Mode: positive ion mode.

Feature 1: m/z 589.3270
faint: 411.1790 [C24H27O6+], 397.1985, 307.1168, 263.1270 [C15H19O4+], 119.0851
moderate: 576.3298, 59.0627
intense: 589.3248 [precursor], 531.2727 [C33H39O6+ (C2H6N2 lost)]
ID: Tentative composition C35H45N2O6+. This ion alone may not settle the call. Retention time: 3.1 min.

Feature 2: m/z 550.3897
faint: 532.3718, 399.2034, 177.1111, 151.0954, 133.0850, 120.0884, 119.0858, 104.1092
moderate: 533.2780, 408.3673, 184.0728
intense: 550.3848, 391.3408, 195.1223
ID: Tentative composition C28H57NO7P+. This scan alone may not settle the call. Retention time: 2.6 min.

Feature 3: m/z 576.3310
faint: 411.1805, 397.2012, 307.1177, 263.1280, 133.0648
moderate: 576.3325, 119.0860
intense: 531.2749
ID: Precursor loses C2H7N to 531.2749. Low-mass fragments fit 119.0860 C9H11+. Tentative formulas, best first: C35H46NO6+ 0.46. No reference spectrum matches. Retention time: 2.9 min.

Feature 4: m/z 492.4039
faint: 492.4004 [precursor], 475.2952, 419.2356, 363.1661, 307.1074, 284.2405, 239.1423 [C17H19O+], 209.0798 [C11H13O4+], 199.1819, 191.0711 [C11H11O3+], 149.0225 [C8H5O3+]
moderate: 102.1278 [C6H16N+]
intense: 284.2943 [C18H38NO+]
ID: Tentative composition C30H54NO4+. This scan alone may not settle the call. Retention time: 3.5 min.

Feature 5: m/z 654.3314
faint: 639.5493, 639.3387, 639.1486, 638.9525, 638.7821, 638.7427, 638.5858, 638.3622, 635.2681, 469.1183 [C21H27O8P2+], 393.0870 [C15H23O8P2+], 337.0244
moderate: 654.3300 [precursor], 525.1799 [C25H35O8P2+]
intense: 637.3032 [C33H51O8P2+ (NH3 lost)], 581.2412 [C29H43O8P2+ (C4H11N lost)]
ID: [M+NH4]+ of C33H50O8P2; best candidate, uncertain: CC(C)(C)c1ccc(OP2(=O)OCC3(CO2)COP(=O)(Oc2ccc(C(C)(C)C)cc2C(C)(C)C)OC3)c(C(C)(C)C)c1. Retention time: 2.7 min.
Structure candidates for C33H50O8P2 [M+NH4]+, most likely first: CC(C)(C)c1ccc(OP2(=O)OCC3(CO2)COP(=O)(Oc2ccc(C(C)(C)C)cc2C(C)(C)C)OC3)c(C(C)(C)C)c1 (63%); none of these (37%)

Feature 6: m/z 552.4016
faint: 550.6519, 534.3961, 534.3781, 449.2351, 367.2869, 356.2912, 279.1568, 209.0789, 191.0689, 167.0336 [C8H7O4+], 125.0096, 124.9968
moderate: 449.3347, 184.0729 [C5H15NO4P+], 149.0223 [C8H5O3+]
intense: 552.4007 [precursor], 436.3413 [C26H46NO4+], 391.2845
ID: A weak lead: LPC 20:0, C28H58NO7P, [M+H]+. This scan alone may not settle the call. Retention time: 3.5 min.

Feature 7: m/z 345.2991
faint: 313.3119, 310.2377, 285.0993, 271.2639 [C17H35O2+ (C3H6O2 lost)], 199.0227, 153.0665, 151.1456, 137.1319 [C10H17+], 123.1168 [C9H15+], 97.1006, 95.0862, 71.0876, 67.0568
moderate: 345.3019 [precursor], 328.0814, 253.2513 [C17H33O+ (C3H8O3 lost)], 57.0721
intense: 327.2896 [C20H39O3+ (H2O lost)]
ID: A weak lead: MG 17:0, C20H40O4, [M+H]+. This scan alone may not settle the call. Retention time: 3.3 min.

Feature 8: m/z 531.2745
faint: 411.1795 [C24H27O6+], 397.2002 [C24H29O5+], 307.1178 [C16H19O6+], 263.1270 [C15H19O4+], 243.1013, 235.1479, 135.0801, 117.0694
moderate: 133.0645 [C9H9O+]
intense: 531.2731 [precursor], 119.0855 [C9H11+]
ID: Tentative composition C33H39O6+. This ion alone may not settle the call. Retention time: 3.0 min.

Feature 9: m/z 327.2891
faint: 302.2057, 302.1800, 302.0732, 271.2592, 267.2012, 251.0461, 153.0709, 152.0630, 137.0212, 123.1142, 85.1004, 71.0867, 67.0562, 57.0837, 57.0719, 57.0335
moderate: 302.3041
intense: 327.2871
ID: Low-mass fragments fit 85.1004 C6H13+, 57.0335 C3H5O+. Formula: undetermined. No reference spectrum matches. Retention time: 3.2 min.

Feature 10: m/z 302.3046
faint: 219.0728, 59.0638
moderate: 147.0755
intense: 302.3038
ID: Tentative composition C18H40NO2+. Retention time: 3.2 min.

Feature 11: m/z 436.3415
faint: 356.2914, 279.1575 [C16H23O4+], 167.0328, 71.0854, 57.0713
moderate: 436.3413 [precursor], 391.2834 [C24H39O4+ (C2H7N lost)]
intense: 149.0224 [C8H5O3+]
ID: C26H46NO4+; most likely C26H42O4 as [M+NH4]+. No structure assigned. This scan alone may not settle the call. Retention time: 3.5 min.

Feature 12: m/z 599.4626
faint: 580.3728, 413.2652, 345.2974, 327.2906, 221.1804, 220.1770
moderate: 599.4653 [precursor], 597.4003
intense: 219.1743 [C15H23O+]
ID: Tentative composition C36H64NaO5+. This ion alone may not settle the call. Retention time: 3.2 min.

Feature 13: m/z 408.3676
faint: 177.1116, 151.0959, 149.0232, 89.0604
moderate: 408.3678 [precursor], 391.3412 [C22H47O5+ (NH3 lost)], 133.0855
intense: 195.1224 [C8H19O5+]
ID: [M+NH4]+ of C22H46O5; a weak lead is 2-[2-[2-(2-tetradecoxyethoxy)ethoxy]ethoxy]ethanol, CCCCCCCCCCCCCCOCCOCCOCCOCCO or something close to it. Retention time: 2.6 min.
Structure candidates for C22H46O5 [M+NH4]+, most likely first: 2-[2-[2-(2-tetradecoxyethoxy)ethoxy]ethoxy]ethanol, CCCCCCCCCCCCCCOCCOCCOCCOCCO (51%); none of these (49%)

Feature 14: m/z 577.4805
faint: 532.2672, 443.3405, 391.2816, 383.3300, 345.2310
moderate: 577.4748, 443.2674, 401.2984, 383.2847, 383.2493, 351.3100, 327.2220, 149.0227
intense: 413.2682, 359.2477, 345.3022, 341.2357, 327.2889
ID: Tentative composition C36H65O5+. This scan alone may not settle the call. Some main peaks are unassigned, so the spectrum may be mixed. Retention time: 3.2 min.

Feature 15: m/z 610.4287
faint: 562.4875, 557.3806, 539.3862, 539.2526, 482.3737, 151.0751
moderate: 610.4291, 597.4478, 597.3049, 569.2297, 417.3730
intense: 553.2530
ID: Tentative composition C34H60NO8+. This scan alone may not settle the call. Some main peaks are unassigned, so the spectrum may be mixed. Retention time: 3.0 min.

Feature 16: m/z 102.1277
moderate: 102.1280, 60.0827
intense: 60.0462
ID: Tentative composition C6H16N+. Some main peaks are unassigned, so the spectrum may be mixed. Retention time: 3.5 min.

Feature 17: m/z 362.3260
faint: 362.3251 [precursor], 271.2614, 235.2428, 95.0868, 85.1025, 71.0866, 57.0718
moderate: 253.2513 [C17H33O+]
intense: 351.3078, 345.2997 [C20H41O4+ (NH3 lost)], 327.2892 [C20H39O3+ (H2O + NH3 lost)]
ID: Probably MG 17:0, C20H40O4, as [M+NH4]+. Retention time: 3.2 min.

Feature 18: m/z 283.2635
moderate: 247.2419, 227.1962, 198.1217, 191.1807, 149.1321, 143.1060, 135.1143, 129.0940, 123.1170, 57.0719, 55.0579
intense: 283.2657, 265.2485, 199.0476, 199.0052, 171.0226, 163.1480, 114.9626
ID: Precursor loses 2 H2O to 247.2419. Low-mass fragments fit 123.1170 C9H15+. Formula: undetermined. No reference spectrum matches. Retention time: 3.1 min.

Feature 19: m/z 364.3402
faint: 133.0857, 89.0606
moderate: 364.3426 [precursor], 347.3159 [C20H43O4+ (NH3 lost)]
intense: 151.0965 [C6H15O4+]
ID: Likely 2-[2-(2-tetradecoxyethoxy)ethoxy]ethanol, CCCCCCCCCCCCCCOCCOCCOCCO or a close isomer (C20H42O4, [M+NH4]+). Retention time: 2.8 min.
Structure candidates for C20H42O4 [M+NH4]+, most likely first: 2-[2-(2-tetradecoxyethoxy)ethoxy]ethanol, CCCCCCCCCCCCCCOCCOCCOCCO (72%); none of these (28%)

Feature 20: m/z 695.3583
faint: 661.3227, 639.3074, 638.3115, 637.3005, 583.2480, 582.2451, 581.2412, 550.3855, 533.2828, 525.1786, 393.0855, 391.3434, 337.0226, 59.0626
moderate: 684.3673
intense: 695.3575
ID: Tentative composition C35H57N2O8P2+. This ion alone may not settle the call. Retention time: 2.6 min.

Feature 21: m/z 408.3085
faint: 408.3083 [precursor], 362.3014, 279.1590 [C16H23O4+], 266.1731, 250.1772, 236.1610, 209.0798, 206.1517, 191.0697, 71.0865
moderate: 391.2834 [C24H39O4+ (NH3 lost)], 167.0333 [C8H7O4+]
intense: 149.0228 [C8H5O3+]
ID: C24H42NO4+; most likely C24H38O4 as [M+NH4]+. No structure assigned. Retention time: 3.4 min.
Structure candidates for C24H38O4 [M+NH4]+, most likely first: Bis(2-ethylhexyl) terephthalate, CCCCC(CC)COC(=O)c1ccc(C(=O)OCC(CC)CCCC)cc1 (30%); bis(2-ethylhexyl) benzene-1,3-dicarboxylate, CCCCC(CC)COC(=O)c1cccc(C(=O)OCC(CC)CCCC)c1 (9%); dioctyl benzene-1,4-dicarboxylate, CCCCCCCCOC(=O)c1ccc(C(=O)OCCCCCCCC)cc1 (6%); bis(6-methylheptyl) benzene-1,3-dicarboxylate, CC(C)CCCCCOC(=O)c1cccc(C(=O)OCCCCCC(C)C)c1 (4%); dioctyl benzene-1,3-dicarboxylate, CCCCCCCCOC(=O)c1cccc(C(=O)OCCCCCCCC)c1 (4%); none of these (47%)

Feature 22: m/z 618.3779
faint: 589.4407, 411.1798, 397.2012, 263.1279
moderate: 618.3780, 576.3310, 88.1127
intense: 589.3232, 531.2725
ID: Precursor loses C3H6 to 576.3310. Low-mass fragments fit 88.1127 C5H14N+. Formula: undetermined. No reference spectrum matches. Retention time: 3.1 min.

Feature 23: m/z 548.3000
faint: 411.1790 [C24H27O6+], 397.1997 [C24H29O5+], 307.1172 [C16H19O6+], 263.1267 [C15H19O4+], 184.0725, 133.0640 [C9H9O+]
moderate: 538.3849, 510.3885, 119.0853 [C9H11+]
intense: 531.2734 [C33H39O6+ (NH3 lost)]
ID: C33H42NO6+; most likely C33H38O6 as [M+NH4]+. No structure assigned. Retention time: 3.0 min.

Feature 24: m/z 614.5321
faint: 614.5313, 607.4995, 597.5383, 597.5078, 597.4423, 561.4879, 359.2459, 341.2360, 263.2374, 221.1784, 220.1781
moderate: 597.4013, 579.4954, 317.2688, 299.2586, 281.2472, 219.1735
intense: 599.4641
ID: Tentative composition C36H72NO6+. Some main peaks are unassigned, so the spectrum may be mixed. Retention time: 3.2 min.

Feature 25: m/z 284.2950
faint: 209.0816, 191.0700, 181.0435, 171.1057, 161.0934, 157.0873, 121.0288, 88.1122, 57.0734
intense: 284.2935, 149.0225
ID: Tentative composition C18H38NO+. Retention time: 3.5 min.

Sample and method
Organism: Homo sapiens
Study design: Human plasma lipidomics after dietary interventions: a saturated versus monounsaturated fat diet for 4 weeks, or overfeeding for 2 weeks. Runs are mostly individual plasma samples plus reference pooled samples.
Material: plasma
Title: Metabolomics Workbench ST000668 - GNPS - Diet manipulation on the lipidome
